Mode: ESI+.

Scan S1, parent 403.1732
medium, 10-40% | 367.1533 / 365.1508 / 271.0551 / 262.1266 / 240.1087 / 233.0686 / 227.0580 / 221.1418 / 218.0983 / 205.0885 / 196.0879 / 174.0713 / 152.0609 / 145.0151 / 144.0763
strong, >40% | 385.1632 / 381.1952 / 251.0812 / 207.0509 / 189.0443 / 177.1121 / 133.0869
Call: Ion formula probably C20H28NaO7+. A better scan would help confirm this. It comes off at 4.2 min.

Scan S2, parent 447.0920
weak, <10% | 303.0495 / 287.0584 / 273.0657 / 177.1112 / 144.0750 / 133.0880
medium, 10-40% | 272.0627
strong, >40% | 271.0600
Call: Likely apigenin-7-O-glucuronide, O=C(O)C1OC(Oc2cc(O)c3c(=O)cc(-c4ccc(O)cc4)oc3c2)C(O)C(O)C1O or a close isomer (C21H18O11, [M+H]+). Class: Flavonoids. (p = 0.76). It comes off at 4.3 min.
Peak formulas, by exact mass: 271.0600: C15H11O5+
Structure candidates for C21H18O11 [M+H]+, most likely first: apigenin-7-O-glucuronide, O=C(O)C1OC(Oc2cc(O)c3c(=O)cc(-c4ccc(O)cc4)oc3c2)C(O)C(O)C1O 0.18; baicalin, O=C(O)C1OC(Oc2cc3oc(-c4ccccc4)cc(=O)c3c(O)c2O)C(O)C(O)C1O 0.08; none of these 0.74

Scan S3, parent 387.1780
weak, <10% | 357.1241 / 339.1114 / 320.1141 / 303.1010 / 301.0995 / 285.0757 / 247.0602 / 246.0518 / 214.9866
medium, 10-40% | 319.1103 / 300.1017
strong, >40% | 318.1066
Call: Ion formula probably C20H28NaO6+. (p = 0.56). It comes off at 6.0 min.
Peak formulas, by exact mass: 285.0757: C14H14NaO5+

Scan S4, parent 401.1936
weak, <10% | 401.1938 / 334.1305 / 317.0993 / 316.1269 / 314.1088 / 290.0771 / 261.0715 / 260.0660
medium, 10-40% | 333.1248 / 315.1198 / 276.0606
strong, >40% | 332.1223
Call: C21H30NaO6+; most likely C21H30O6 as [M+Na]+. No structure assigned. This ion alone may not settle the call. (p = 0.89). It comes off at 6.1 min.
Peak formulas, by exact mass: 317.0993: C15H18NaO6+ (C6H12 lost); 401.1938: C21H30NaO6+ precursor

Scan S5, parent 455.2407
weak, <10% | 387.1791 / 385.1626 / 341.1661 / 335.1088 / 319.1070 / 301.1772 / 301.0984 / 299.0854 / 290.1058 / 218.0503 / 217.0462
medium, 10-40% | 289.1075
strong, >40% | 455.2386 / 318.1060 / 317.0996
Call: Ion formula probably C25H36NaO6+. (p = 0.59). It comes off at 6.6 min.
Peak formulas, by exact mass: 217.0462: C10H10NaO4+; 299.0854: C15H16NaO5+; 455.2386: C25H36NaO6+ precursor

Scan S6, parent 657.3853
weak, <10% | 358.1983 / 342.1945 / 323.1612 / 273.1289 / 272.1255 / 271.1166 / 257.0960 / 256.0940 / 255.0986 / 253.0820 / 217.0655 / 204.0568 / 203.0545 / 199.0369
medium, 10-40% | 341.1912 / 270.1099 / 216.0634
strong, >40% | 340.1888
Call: Candidate ion formulas, none certain: C34H57O12+ (score 0.15, explains 97%). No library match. It comes off at 6.9 min.

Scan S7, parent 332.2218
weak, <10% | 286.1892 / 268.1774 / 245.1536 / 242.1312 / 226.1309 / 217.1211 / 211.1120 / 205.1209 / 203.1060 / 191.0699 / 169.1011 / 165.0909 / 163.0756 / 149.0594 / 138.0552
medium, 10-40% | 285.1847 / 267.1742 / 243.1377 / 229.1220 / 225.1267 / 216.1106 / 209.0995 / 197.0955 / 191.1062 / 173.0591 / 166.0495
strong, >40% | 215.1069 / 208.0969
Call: Ion formula probably C20H30NO3+. (p = 0.54). It comes off at 7.2 min.
Peak formulas, by exact mass: 138.0552: C7H8NO2+; 149.0594: C9H9O2+; 163.0756: C10H11O2+; 166.0495: C8H8NO3+; 169.1011: C13H13+; 173.0591: C11H9O2+; 191.0699: C11H11O3+; 191.1062: C12H15O2+; 203.1060: C13H15O2+; 205.1209: C13H17O2+; 208.0969: C11H14NO3+; 215.1069: C14H15O2+; 217.1211: C14H17O2+; 229.1220: C15H17O2+; 243.1377: C16H19O2+ (C4H11NO lost); 267.1742: C19H23O+ (CH7NO2 lost); 285.1847: C19H25O2+ (CH5NO lost)

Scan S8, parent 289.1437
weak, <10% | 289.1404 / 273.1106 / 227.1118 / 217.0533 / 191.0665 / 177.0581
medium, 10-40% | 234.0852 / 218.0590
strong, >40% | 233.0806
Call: Ion formula probably C17H21O4+. A better scan would help confirm this. (p = 0.89). It comes off at 7.6 min.
Peak formulas, by exact mass: 233.0806: C13H13O4+ (C4H8 lost); 273.1106: C16H17O4+ (CH4 lost); 289.1404: C17H21O4+ precursor
Structure candidates for C17H20O4 [M+H]+, most likely first: 2,6-dimethoxy-5-methyl-3-(3-methylbut-2-enyl)chromen-4-one, COc1ccc2oc(OC)c(CC=C(C)C)c(=O)c2c1C 0.09; CC(C)=CCc1c(O)cc2oc(C(C)C)cc(=O)c2c1O 0.05; none of these 0.86

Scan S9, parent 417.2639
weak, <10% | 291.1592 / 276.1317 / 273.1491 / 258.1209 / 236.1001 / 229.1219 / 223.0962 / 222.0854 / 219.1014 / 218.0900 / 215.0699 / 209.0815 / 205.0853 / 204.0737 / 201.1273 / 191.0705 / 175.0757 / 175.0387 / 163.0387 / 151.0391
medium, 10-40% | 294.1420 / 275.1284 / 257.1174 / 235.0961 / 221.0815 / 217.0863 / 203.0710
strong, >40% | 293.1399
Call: Tentatively Colupox a, CC(C)=CCC1(CC=C(C)C)C(=O)C(C(=O)C(C)C)=C2OC(C(C)(C)O)CC2=C1O or a related isomer (C25H36O5, [M+H]+). (p = 0.51). It comes off at 8.4 min.
Peak formulas, by exact mass: 203.0710: C12H11O3+; 217.0863: C13H13O3+; 221.0815: C12H13O4+; 223.0962: C12H15O4+; 235.0961: C13H15O4+; 257.1174: C16H17O3+; 273.1491: C17H21O3+; 275.1284: C16H19O4+; 291.1592: C17H23O4+; 293.1399: C16H21O5+
Structure candidates for C25H36O5 [M+H]+, most likely first: Colupox a, CC(C)=CCC1(CC=C(C)C)C(=O)C(C(=O)C(C)C)=C2OC(C(C)(C)O)CC2=C1O 0.40; CC(C)=CCC1=C2OC(C(C)(C)O)CC2(CC=C(C)C)C(=O)C(C(=O)C(C)C)=C1O 0.07; Colupox b, CC(C)=CCC12CC(C(C)C)OC1=C(CC1OC1(C)C)C(O)=C(C(=O)C(C)C)C2=O 0.03; none of these 0.50

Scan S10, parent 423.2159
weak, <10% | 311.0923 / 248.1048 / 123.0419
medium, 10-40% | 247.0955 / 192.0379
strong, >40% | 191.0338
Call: Ion formula probably C26H31O5+. (p = 0.83). It comes off at 8.9 min.
Peak formulas, by exact mass: 191.0338: C10H7O4+; 247.0955: C14H15O4+

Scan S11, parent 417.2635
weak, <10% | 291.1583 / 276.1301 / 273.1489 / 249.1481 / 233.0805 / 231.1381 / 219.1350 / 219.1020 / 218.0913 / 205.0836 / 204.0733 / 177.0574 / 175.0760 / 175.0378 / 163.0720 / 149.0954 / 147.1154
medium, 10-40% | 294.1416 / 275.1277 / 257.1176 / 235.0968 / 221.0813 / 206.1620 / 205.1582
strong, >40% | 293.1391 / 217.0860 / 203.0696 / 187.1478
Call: Tentatively Colupox a, CC(C)=CCC1(CC=C(C)C)C(=O)C(C(=O)C(C)C)=C2OC(C(C)(C)O)CC2=C1O or a related isomer (C25H36O5, [M+H]+). (p = 0.50). It comes off at 9.2 min.
Peak formulas, by exact mass: 147.1154: C11H15+; 149.0954: C10H13O+; 175.0378: C10H7O3+; 175.0760: C11H11O2+; 187.1478: C14H19+; 203.0696: C12H11O3+; 205.0836: C12H13O3+; 205.1582: C14H21O+; 217.0860: C13H13O3+; 219.1020: C13H15O3+; 221.0813: C12H13O4+; 231.1381: C15H19O2+; 233.0805: C13H13O4+; 235.0968: C13H15O4+; 249.1481: C15H21O3+; 257.1176: C16H17O3+; 273.1489: C17H21O3+; 275.1277: C16H19O4+; 291.1583: C17H23O4+; 293.1391: C16H21O5+
Structure candidates for C25H36O5 [M+H]+, most likely first: Colupox a, CC(C)=CCC1(CC=C(C)C)C(=O)C(C(=O)C(C)C)=C2OC(C(C)(C)O)CC2=C1O 0.32; CC(C)=CCC1=C2OC(C(C)(C)O)CC2(CC=C(C)C)C(=O)C(C(=O)C(C)C)=C1O 0.07; Colupox b, CC(C)=CCC12CC(C(C)C)OC1=C(CC1OC1(C)C)C(O)=C(C(=O)C(C)C)C2=O 0.03; none of these 0.58

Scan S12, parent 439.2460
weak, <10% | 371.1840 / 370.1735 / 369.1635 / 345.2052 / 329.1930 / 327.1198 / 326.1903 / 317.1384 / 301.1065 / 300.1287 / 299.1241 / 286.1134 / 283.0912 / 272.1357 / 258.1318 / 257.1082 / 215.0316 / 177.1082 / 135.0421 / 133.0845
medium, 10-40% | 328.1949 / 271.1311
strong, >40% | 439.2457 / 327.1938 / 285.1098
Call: C25H36NaO5+; most likely C25H36O5 as [M+Na]+. No structure assigned. This ion alone may not settle the call. (p = 0.90). It comes off at 9.2 min.
Peak formulas, by exact mass: 327.1198: C17H20NaO5+; 369.1635: C20H26NaO5+ (C5H10 lost); 439.2457: C25H36NaO5+ precursor

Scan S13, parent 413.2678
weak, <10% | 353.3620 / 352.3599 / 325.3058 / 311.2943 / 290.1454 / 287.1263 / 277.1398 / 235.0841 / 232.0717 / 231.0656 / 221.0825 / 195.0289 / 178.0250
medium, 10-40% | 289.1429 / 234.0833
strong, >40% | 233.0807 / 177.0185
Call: Ion formula probably C26H37O4+. (p = 0.86). It comes off at 9.4 min.
Peak formulas, by exact mass: 177.0185: C9H5O4+; 231.0656: C13H11O4+; 233.0807: C13H13O4+; 287.1263: C17H19O4+; 289.1429: C17H21O4+
Structure candidates for C26H36O4 [M+H]+, most likely first: CC(C)=CCC1=C2OC(C)(C)C=CC2(CC=C(C)C)C(=O)C(C(=O)CC(C)C)=C1O 0.14; CCC(C)C(=O)C1=C(O)C(CC=C(C)C)=C2OC(C)(C)C=CC2(CC=C(C)C)C1=O (in silico) 0.04; none of these 0.82

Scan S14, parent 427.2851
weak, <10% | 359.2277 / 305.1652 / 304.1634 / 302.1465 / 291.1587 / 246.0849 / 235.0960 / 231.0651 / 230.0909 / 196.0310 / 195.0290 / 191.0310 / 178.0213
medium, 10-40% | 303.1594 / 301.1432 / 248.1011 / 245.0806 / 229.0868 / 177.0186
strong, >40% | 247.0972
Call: C27H39O4+; most likely C27H38O4 as [M+H]+. No structure assigned. (p = 0.72). It comes off at 9.8 min.
Peak formulas, by exact mass: 177.0186: C9H5O4+; 229.0868: C14H13O3+; 245.0806: C14H13O4+; 247.0972: C14H15O4+; 301.1432: C18H21O4+; 303.1594: C18H23O4+

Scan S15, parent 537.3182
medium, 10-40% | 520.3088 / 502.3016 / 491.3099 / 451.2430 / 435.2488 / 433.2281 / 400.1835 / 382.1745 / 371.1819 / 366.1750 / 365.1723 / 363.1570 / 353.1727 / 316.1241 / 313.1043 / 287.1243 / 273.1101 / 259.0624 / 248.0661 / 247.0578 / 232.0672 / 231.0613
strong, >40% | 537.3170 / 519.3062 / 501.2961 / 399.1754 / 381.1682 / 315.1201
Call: Losses from the precursor: H2O to 519.3062, 2 H2O to 501.2961, CH2O2 to 491.3099. Candidate ion formulas, none certain: C28H45N2O8+ (score 0.45, explains 100%). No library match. It comes off at 10.1 min.

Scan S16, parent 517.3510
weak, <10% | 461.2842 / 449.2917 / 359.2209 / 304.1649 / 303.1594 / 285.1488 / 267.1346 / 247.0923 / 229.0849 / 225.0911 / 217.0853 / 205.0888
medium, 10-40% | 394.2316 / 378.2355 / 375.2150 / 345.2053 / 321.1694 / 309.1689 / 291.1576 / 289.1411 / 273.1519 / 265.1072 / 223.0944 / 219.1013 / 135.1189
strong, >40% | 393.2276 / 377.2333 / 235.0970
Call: C31H49O6+; most likely C31H48O6 as [M+H]+. No structure assigned. (p = 0.88). It comes off at 10.5 min.
Peak formulas, by exact mass: 217.0853: C13H13O3+; 219.1013: C13H15O3+; 223.0944: C12H15O4+; 225.0911: C15H13O2+; 229.0849: C14H13O3+; 235.0970: C13H15O4+; 265.1072: C14H17O5+; 267.1346: C18H19O2+; 285.1488: C18H21O3+; 289.1411: C17H21O4+; 291.1576: C17H23O4+; 303.1594: C18H23O4+; 309.1689: C17H25O5+; 321.1694: C18H25O5+; 345.2053: C21H29O4+; 359.2209: C22H31O4+; 375.2150: C22H31O5+; 377.2333: C22H33O5+; 393.2276: C22H33O6+; 449.2917: C26H41O6+ (C5H8 lost); 461.2842: C27H41O6+ (C4H8 lost)

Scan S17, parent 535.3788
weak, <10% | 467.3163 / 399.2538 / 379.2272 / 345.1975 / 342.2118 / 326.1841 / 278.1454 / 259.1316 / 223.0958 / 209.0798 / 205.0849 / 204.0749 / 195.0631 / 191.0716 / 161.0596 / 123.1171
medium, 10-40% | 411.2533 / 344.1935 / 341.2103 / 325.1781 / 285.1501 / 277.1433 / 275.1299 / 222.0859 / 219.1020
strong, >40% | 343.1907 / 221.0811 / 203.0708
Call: Ion formula probably C35H51O4+. (p = 0.76). It comes off at 11.2 min.
Peak formulas, by exact mass: 123.1171: C9H15+; 161.0596: C10H9O2+; 191.0716: C11H11O3+; 195.0631: C10H11O4+; 203.0708: C12H11O3+; 205.0849: C12H13O3+; 209.0798: C11H13O4+; 219.1020: C13H15O3+; 221.0811: C12H13O4+; 223.0958: C12H15O4+; 259.1316: C16H19O3+; 275.1299: C16H19O4+; 277.1433: C16H21O4+; 285.1501: C18H21O3+; 325.1781: C21H25O3+; 341.2103: C22H29O3+; 343.1907: C21H27O4+; 379.2272: C25H31O3+; 399.2538: C25H35O4+; 411.2533: C26H35O4+; 467.3163: C30H43O4+ (C5H8 lost)

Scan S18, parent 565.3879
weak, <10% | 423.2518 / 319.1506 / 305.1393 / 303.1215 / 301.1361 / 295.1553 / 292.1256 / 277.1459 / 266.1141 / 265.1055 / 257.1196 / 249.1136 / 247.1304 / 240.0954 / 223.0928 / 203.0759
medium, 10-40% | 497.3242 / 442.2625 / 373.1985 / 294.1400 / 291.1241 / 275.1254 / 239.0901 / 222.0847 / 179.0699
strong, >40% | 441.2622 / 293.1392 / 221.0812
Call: Losses from the precursor: C5H8 to 497.3242. Candidate ion formulas, none certain: C36H53O5+ (score 0.40, explains 91%). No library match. It comes off at 11.7 min.

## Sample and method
Species named by the depositors: Homo sapiens
Instrument: maXis
Health: asthma
Material: child mattress dust
Dataset: Mattress Dust
